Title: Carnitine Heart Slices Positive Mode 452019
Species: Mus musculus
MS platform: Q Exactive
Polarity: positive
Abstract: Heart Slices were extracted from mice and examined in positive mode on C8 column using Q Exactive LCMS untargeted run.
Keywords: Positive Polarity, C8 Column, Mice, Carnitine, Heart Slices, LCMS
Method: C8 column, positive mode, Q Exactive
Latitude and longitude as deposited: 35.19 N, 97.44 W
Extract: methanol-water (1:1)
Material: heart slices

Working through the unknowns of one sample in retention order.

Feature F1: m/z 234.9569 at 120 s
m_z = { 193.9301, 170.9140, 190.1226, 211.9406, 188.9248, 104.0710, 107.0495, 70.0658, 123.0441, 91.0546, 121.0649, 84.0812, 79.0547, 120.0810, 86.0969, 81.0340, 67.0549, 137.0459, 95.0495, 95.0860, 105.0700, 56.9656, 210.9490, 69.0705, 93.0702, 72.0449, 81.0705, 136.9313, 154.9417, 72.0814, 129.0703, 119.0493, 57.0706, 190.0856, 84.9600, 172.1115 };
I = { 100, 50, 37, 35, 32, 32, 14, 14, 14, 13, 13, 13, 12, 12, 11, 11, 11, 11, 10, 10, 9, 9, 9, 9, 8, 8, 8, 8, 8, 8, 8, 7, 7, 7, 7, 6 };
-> Likely inorganic or metal-containing ion. A better scan would help confirm this. (p = 0.78)

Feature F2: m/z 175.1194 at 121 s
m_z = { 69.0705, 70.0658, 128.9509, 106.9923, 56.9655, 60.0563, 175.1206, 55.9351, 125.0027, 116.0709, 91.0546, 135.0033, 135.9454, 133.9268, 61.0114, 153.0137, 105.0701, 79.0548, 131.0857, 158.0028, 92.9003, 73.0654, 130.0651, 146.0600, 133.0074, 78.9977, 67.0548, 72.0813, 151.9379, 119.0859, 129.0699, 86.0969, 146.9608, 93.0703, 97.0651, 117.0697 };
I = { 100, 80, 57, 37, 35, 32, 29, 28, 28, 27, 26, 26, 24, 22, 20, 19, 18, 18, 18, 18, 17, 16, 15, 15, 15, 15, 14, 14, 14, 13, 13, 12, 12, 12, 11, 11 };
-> Likely formula C6H14N4O2 ([M+H]+, ion C6H15N4O2+). Some main peaks are unassigned, so the spectrum may be mixed.

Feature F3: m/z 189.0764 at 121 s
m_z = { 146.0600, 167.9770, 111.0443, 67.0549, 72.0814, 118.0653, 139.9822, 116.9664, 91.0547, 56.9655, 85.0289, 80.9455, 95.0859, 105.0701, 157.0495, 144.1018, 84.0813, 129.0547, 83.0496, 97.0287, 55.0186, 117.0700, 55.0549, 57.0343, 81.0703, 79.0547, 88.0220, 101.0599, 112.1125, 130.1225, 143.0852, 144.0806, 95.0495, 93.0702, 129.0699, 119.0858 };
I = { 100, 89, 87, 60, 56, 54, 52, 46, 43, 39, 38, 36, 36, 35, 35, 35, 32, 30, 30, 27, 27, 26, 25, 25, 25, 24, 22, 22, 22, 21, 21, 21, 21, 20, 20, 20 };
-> Losses from the precursor: C5H8O4 to 57.0343. By mass alone: 118.0653 C8H8N+, 97.0287 C5H5O2+, 85.0289 C4H5O2+, 84.0813 C5H10N+, 83.0496 C5H7O+, 67.0549 C5H7+, 55.0549 C4H7+, 55.0186 C3H3O+.

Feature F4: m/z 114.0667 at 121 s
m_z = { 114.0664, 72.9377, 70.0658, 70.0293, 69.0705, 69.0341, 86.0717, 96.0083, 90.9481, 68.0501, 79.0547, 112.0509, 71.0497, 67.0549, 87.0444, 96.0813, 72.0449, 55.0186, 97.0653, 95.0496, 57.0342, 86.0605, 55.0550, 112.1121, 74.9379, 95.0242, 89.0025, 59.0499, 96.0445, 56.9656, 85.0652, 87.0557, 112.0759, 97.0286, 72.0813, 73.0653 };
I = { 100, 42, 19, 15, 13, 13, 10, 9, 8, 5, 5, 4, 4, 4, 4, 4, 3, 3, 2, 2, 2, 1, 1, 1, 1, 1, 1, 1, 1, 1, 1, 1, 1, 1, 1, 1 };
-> Best ion formula, uncertain: C4H8N3O+. A better scan would help confirm this.

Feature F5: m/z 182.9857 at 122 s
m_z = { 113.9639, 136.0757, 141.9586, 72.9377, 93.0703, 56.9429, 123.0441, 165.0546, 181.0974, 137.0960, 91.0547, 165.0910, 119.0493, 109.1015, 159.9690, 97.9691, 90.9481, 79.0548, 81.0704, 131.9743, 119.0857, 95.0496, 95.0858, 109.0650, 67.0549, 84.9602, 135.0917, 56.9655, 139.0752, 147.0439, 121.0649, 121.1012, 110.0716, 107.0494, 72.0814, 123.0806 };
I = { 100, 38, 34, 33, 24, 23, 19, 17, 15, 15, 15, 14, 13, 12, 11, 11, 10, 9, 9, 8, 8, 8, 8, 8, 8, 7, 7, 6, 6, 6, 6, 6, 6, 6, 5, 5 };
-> Likely inorganic or metal-containing ion. (p = 0.80)

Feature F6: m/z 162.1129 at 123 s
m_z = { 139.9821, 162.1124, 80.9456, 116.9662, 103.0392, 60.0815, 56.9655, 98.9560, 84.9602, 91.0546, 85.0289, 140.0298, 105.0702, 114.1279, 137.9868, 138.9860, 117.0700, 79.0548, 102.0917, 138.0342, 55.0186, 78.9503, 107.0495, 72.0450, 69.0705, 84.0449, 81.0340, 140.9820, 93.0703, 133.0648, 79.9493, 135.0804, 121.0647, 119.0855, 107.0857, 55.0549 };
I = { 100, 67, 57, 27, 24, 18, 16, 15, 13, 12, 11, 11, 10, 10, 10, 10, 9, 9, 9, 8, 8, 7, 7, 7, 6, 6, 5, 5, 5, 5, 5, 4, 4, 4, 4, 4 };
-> Fragment formulas: 103.0392 C4H7O3+, 102.0917 C5H12NO+, 91.0546 C7H7+, 85.0289 C4H5O2+, 79.0548 C6H7+, 60.0815 C3H10N+. Composition C7H16NO3+; not identified further. Some main peaks are unassigned, so the spectrum may be mixed.

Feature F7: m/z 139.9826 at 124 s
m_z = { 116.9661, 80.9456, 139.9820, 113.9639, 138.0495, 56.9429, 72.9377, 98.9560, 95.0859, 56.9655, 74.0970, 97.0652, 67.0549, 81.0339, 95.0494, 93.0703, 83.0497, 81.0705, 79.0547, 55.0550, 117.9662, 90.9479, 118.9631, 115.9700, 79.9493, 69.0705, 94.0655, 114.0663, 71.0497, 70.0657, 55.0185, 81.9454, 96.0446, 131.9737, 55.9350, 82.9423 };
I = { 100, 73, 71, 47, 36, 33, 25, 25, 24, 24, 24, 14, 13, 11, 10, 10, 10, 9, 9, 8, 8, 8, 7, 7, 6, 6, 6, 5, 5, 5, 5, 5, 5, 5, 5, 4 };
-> Likely inorganic or metal-containing ion. A better scan would help confirm this. (p = 0.78)

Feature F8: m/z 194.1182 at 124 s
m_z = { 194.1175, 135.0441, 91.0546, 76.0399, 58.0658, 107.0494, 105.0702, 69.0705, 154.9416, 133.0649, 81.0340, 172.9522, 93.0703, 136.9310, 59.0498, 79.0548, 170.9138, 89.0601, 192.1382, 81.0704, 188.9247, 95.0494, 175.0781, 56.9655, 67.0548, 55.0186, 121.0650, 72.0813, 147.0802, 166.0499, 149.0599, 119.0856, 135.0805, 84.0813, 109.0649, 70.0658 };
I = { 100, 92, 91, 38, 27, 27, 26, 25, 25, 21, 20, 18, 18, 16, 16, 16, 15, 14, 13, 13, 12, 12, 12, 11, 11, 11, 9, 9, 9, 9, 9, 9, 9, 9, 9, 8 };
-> Assigned ions: 135.0441 C8H7O2+, 91.0546 C7H7+, 76.0399 C2H6NO2+. Best ion formula, uncertain: C11H16NO2+. (p = 0.84).
Structure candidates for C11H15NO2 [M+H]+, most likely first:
  3,4-Methylenedioxy-N-methylamphetamine (MDMA), CNC(C)Cc1ccc2c(c1)OCO2: 7%
  1,3-Benzodioxolylbutanamine, CCC(N)Cc1ccc2c(c1)OCO2: 4%
  other: 89%
